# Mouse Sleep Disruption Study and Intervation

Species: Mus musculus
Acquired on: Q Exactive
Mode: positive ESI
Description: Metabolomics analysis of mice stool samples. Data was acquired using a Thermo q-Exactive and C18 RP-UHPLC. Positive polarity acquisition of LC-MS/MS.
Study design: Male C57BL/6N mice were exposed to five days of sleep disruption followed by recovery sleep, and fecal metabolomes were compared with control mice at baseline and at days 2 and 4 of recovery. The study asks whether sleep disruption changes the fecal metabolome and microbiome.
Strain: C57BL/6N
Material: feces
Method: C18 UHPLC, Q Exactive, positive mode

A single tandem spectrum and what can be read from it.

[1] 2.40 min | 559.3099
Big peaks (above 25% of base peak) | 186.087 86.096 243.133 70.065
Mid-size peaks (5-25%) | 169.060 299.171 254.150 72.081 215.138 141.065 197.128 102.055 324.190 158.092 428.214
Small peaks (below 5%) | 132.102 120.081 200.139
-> Tentative composition C24H43N6O9+. This scan alone may not settle the call.
Annotated peaks: 70.065 C4H8N+; 72.081 C4H10N+; 86.096 C5H12N+; 102.055 C4H8NO2+; 120.081 C8H10N+; 132.102 C6H14NO2+; 141.065 C6H9N2O2+; 158.092 C6H12N3O2+; 169.060 C7H9N2O3+; 186.087 C7H12N3O3+; 197.128 C10H17N2O2+; 200.139 C9H18N3O2+; 215.138 C10H19N2O3+; 243.133 C11H19N2O4+; 254.150 C12H20N3O3+; 324.190 C16H26N3O4+; 428.214 C18H30N5O7+
